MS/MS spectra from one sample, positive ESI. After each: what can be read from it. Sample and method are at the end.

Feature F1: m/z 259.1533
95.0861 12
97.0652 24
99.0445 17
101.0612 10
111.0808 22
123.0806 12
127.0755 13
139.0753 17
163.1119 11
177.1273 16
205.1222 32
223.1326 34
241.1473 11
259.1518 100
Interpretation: Neutral losses: 2 H2O to 223.1326, 3 H2O to 205.1222. Low-mass fragments fit 111.0808 C7H11O+, 99.0445 C5H7O2+, 97.0652 C6H9O+, 95.0861 C7H11+. No formula scored well. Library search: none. It comes off at 2.1 min.

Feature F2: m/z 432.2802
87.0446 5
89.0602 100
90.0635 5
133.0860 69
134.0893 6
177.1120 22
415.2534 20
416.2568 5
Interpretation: [M+NH4]+ of C18H38O10, probably Nonaethylene glycol, OCCOCCOCCOCCOCCOCCOCCOCCOCCO. Class: Organooxygen compounds. It comes off at 2.2 min.
Ranked candidates for C18H38O10 [M+NH4]+: Nonaethylene glycol, OCCOCCOCCOCCOCCOCCOCCOCCOCCO (88%) | not listed (12%)
Peak assignments: 87.0446: C4H7O2+ | 89.0602: C4H9O2+ (*CCOCCO) | 133.0860: C6H13O3+ (*CCOCCOCCO) | 177.1120: C8H17O4+ (*CCOCCOCCOCCO) | 415.2534: C18H39O10+ loss of NH3

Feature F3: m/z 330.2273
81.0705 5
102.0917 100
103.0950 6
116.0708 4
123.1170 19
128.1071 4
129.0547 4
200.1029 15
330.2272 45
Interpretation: Likely formula C17H31NO5 ([M+H]+, ion C17H32NO5+). Class: Fatty Acyls. It comes off at 2.2 min.
Ranked candidates for C17H31NO5 [M+H]+: CCOC(=O)CCC(=O)OC1CC(C)(C)N(CCO)C(C)(C)C1 (in silico) (20%) | CCOC(=O)CCC(=O)OC(C)N1C(C)(C)CC(O)CC1(C)C (3%) | not listed (77%)
Peak assignments: 81.0705: C6H9+ | 102.0917: C5H12NO+ | 116.0708: C5H10NO2+ | 123.1170: C9H15+ | 128.1071: C7H14NO+ | 129.0547: C6H9O3+ | 330.2272: C17H32NO5+ (precursor)

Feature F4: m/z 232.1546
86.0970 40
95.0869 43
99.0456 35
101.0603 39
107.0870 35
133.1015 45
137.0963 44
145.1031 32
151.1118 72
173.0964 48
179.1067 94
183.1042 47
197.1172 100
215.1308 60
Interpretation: Composition C11H22NO4+; not identified further. A better scan would help confirm this. Some main peaks are unassigned, so the spectrum may be mixed. It comes off at 2.1 min.

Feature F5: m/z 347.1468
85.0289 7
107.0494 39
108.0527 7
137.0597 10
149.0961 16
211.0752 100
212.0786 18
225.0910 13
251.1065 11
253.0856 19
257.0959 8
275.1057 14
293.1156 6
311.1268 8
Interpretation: [M+H]+ of C19H22O6; a weak lead is Oc1ccc2cc1-c1cc(ccc1O)CC(O)C(O)CC(O)C(O)C2 or something close to it. It comes off at 2.2 min.
Ranked candidates for C19H22O6 [M+H]+: Oc1ccc2cc1-c1cc(ccc1O)CC(O)C(O)CC(O)C(O)C2 (35%) | Oc1ccc2cc1-c1cc(ccc1O)CC(O)C(O)C(O)CC(O)C2 (10%) | not listed (55%)
Peak assignments: 85.0289: C4H5O2+ | 107.0494: C7H7O+ | 137.0597: C8H9O2+ | 149.0961: C10H13O+ | 211.0752: C14H11O2+ | 225.0910: C15H13O2+ | 251.1065: C17H15O2+ loss of C2H8O4 | 253.0856: C16H13O3+ loss of C3H10O3 | 257.0959: C19H13O+ loss of H10O5 | 275.1057: C19H15O2+ loss of H8O4 | 311.1268: C19H19O4+ loss of 2 H2O

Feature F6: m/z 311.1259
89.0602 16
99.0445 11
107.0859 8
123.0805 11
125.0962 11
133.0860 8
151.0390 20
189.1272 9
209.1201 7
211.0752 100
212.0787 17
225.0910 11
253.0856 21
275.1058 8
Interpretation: Low-mass fragments fit 107.0859 C8H11+, 99.0445 C5H7O2+, 89.0602 C4H9O2+. Possible markers: 89.0602 (polyethylene glycol unit). No formula scored well. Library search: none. It comes off at 2.2 min.

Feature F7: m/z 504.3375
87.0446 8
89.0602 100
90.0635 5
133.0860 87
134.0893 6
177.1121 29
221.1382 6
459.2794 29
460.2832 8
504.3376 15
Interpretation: [M+NH4]+ of C22H46O11; best candidate, uncertain: CCOCCOCCOCCOCCOCCOCCOCCOCCOCCOCCO. Class: Organooxygen compounds. It comes off at 2.3 min.
Ranked candidates for C22H46O11 [M+NH4]+: CCOCCOCCOCCOCCOCCOCCOCCOCCOCCOCCO (64%) | OCCOCCOCCOCCOCCCCOCCOCCOCCOCCOCCO (3%) | not listed (33%)
Peak assignments: 87.0446: C4H7O2+ | 89.0602: C4H9O2+ | 133.0860: C6H13O3+ | 177.1121: C8H17O4+ | 221.1382: C10H21O5+ | 459.2794: C20H43O11+ loss of C2H7N | 504.3376: C22H50NO11+ (precursor)

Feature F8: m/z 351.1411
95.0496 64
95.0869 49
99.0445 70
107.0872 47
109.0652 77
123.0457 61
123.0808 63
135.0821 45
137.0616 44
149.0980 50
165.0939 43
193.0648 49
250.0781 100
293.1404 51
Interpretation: Low-mass fragments fit 109.0652 C7H9O+, 99.0445 C5H7O2+, 95.0496 C6H7O+. No formula scored well. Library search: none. It comes off at 2.2 min.

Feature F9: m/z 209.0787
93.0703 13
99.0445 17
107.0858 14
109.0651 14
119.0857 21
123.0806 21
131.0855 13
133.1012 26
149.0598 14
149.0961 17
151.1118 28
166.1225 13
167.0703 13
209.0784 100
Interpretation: Low-mass fragments fit 109.0651 C7H9O+, 107.0858 C8H11+, 99.0445 C5H7O2+, 93.0703 C7H9+. No formula scored well. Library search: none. It comes off at 2.1 min.

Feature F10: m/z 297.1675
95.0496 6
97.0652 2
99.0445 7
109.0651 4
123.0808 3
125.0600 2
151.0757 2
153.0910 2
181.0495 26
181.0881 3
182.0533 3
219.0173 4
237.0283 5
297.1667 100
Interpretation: Best ion formula, uncertain: C14H26NaO5+. It comes off at 2.1 min.

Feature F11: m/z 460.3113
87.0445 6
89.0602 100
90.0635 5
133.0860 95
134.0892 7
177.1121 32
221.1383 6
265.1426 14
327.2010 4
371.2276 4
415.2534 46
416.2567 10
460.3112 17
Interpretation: [M+NH4]+ of C20H42O10; best candidate, uncertain: PEG-10EO, CCOCCOCCOCCOCCOCCOCCOCCOCCOCCO. Class: Organooxygen compounds. It comes off at 2.2 min.
Ranked candidates for C20H42O10 [M+NH4]+: PEG-10EO, CCOCCOCCOCCOCCOCCOCCOCCOCCOCCO (55%) | not listed (45%)
Peak assignments: 87.0445: C4H7O2+ | 89.0602: C4H9O2+ | 133.0860: C6H13O3+ | 177.1121: C8H17O4+ | 221.1383: C10H21O5+ | 327.2010: C14H31O8+ | 371.2276: C16H35O9+ loss of C4H11NO | 415.2534: C18H39O10+ loss of C2H7N | 460.3112: C20H46NO10+ (precursor)

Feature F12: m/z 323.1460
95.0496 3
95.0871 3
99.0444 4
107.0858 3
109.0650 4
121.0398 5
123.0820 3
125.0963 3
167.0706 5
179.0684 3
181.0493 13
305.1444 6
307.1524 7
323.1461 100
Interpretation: Composition C15H24NaO6+; not identified further. A better scan would help confirm this. It comes off at 2.2 min.

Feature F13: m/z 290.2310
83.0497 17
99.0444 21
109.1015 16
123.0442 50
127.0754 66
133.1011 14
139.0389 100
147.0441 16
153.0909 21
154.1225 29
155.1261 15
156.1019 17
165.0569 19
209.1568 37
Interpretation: Best ion formula, uncertain: C15H32NO4+. A better scan would help confirm this. It comes off at 2.2 min.
Peak assignments: 83.0497: C5H7O+ | 99.0444: C5H7O2+ | 109.1015: C8H13+ | 123.0442: C7H7O2+ | 127.0754: C7H11O2+ | 133.1011: C10H13+ | 153.0909: C9H13O2+ | 154.1225: C9H16NO+ | 156.1019: C8H14NO2+

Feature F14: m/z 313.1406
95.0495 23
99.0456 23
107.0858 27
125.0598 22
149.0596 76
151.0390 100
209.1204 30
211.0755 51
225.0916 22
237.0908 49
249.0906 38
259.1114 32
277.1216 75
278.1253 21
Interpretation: Low-mass fragments fit 107.0858 C8H11+, 95.0495 C6H7O+. No formula scored well. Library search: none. It comes off at 2.3 min.

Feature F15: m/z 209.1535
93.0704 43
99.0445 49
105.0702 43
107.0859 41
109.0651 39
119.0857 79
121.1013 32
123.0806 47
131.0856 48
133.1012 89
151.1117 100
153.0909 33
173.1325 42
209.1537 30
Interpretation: Neutral losses: 2 H2O to 173.1325, C4H8 to 153.0909. Low-mass fragments fit 133.1012 C10H13+, 121.1013 C9H13+, 119.0857 C9H11+, 109.0651 C7H9O+, 107.0859 C8H11+, 105.0702 C8H9+, 99.0445 C5H7O2+, 93.0704 C7H9+. No formula scored well. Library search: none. It comes off at 2.1 min.

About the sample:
Listed for the study as a whole: Homo sapiens, environmental samples
MS platform: Orbitrap (Q-Exactive)
Study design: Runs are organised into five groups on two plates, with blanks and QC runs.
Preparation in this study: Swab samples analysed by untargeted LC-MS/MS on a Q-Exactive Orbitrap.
Sample: material: swab
Repository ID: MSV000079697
